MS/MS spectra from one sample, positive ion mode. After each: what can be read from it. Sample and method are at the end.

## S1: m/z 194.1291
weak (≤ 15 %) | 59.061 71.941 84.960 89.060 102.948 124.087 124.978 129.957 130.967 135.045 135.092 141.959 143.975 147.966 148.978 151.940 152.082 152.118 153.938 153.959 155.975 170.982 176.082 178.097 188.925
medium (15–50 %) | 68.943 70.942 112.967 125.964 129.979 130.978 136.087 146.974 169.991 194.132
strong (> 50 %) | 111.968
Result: Ion formula probably C10H16N3O+. Some main peaks are unassigned, so the spectrum may be mixed. RT 464 s.

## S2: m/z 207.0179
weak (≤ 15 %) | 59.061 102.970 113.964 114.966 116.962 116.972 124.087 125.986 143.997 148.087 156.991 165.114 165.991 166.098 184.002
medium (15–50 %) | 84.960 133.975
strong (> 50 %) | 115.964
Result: Likely inorganic or metal-containing ion. (p = 0.80). RT 464 s.

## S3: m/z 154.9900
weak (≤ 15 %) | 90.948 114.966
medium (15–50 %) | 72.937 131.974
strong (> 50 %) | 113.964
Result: Likely inorganic or metal-containing ion. (p = 0.80). RT 464 s.

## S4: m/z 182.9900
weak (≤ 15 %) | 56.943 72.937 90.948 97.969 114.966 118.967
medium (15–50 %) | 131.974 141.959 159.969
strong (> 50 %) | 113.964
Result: Likely inorganic or metal-containing ion. (p = 0.80). RT 465 s.

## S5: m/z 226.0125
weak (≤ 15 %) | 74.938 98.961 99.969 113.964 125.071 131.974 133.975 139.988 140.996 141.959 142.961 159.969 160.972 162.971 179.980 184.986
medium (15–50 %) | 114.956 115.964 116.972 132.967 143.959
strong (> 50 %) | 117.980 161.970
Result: Likely inorganic or metal-containing ion. (p = 0.80). RT 465 s.

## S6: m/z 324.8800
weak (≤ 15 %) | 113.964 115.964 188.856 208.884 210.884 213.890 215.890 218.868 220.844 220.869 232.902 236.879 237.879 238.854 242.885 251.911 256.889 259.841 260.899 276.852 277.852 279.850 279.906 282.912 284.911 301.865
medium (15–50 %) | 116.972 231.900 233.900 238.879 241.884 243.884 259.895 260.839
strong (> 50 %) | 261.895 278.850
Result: Likely inorganic or metal-containing ion. (p = 0.80). RT 465 s.

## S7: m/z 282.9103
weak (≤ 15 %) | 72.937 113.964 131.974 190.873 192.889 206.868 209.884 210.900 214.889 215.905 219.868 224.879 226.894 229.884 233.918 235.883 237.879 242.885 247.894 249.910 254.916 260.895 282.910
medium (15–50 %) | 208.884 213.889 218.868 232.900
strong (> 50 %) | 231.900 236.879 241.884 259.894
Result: Likely inorganic or metal-containing ion. (p = 0.80). RT 465 s.

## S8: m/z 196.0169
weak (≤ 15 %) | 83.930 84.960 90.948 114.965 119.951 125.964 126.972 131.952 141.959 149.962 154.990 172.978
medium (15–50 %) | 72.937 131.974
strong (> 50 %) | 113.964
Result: Likely inorganic or metal-containing ion. (p = 0.80). RT 465 s.

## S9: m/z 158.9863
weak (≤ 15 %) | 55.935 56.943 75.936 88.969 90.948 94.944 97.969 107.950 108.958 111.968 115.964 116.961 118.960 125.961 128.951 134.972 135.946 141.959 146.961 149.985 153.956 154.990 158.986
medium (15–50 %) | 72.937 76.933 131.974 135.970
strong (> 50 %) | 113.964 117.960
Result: Likely inorganic or metal-containing ion. (p = 0.80). RT 466 s.

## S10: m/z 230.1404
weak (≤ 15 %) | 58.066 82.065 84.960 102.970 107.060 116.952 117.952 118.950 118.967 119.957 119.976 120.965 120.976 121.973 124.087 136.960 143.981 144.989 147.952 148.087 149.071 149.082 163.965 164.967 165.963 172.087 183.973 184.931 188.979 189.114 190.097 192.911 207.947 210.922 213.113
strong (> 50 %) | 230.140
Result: Ion formula probably C12H16N5+. RT 466 s.

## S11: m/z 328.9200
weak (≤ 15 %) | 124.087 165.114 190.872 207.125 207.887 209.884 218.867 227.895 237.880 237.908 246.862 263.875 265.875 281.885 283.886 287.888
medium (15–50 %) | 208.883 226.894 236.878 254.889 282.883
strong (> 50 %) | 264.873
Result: Likely inorganic or metal-containing ion. (p = 0.80). RT 466 s.

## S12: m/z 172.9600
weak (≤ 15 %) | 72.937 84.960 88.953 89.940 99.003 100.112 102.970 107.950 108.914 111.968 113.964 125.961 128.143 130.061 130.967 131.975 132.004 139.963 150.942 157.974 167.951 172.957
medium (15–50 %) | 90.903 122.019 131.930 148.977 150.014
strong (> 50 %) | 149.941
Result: Likely inorganic or metal-containing ion. (p = 0.80). RT 466 s.

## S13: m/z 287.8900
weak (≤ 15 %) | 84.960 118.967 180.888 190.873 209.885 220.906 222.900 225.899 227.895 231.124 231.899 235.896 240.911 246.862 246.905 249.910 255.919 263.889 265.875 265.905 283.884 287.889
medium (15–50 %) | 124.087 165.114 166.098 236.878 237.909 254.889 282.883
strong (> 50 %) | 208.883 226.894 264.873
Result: Likely inorganic or metal-containing ion. (p = 0.80). RT 466 s.

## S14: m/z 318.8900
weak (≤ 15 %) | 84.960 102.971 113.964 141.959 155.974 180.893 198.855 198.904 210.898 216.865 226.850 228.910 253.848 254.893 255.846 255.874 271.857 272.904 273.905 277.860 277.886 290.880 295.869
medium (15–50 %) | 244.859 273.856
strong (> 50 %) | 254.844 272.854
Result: Likely inorganic or metal-containing ion. (p = 0.80). RT 467 s.

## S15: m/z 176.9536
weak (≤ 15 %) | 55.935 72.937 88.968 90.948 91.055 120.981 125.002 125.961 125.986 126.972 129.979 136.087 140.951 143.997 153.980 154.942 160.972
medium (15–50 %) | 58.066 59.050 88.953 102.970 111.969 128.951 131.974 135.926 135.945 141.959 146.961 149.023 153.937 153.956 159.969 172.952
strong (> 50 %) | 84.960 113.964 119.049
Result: Likely inorganic or metal-containing ion. (p = 0.80). RT 467 s.

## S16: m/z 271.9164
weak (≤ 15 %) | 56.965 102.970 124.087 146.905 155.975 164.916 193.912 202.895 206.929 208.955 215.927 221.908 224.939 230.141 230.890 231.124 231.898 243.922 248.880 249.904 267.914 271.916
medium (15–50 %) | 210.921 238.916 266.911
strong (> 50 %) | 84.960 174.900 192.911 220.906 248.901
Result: Likely inorganic or metal-containing ion. (p = 0.80). RT 467 s.

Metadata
Instrument: Q Exactive
Sample: treatment: control diet; material: food; run type: medium control
Title: ONR RatStudy
Tags: Sleep Deprivation
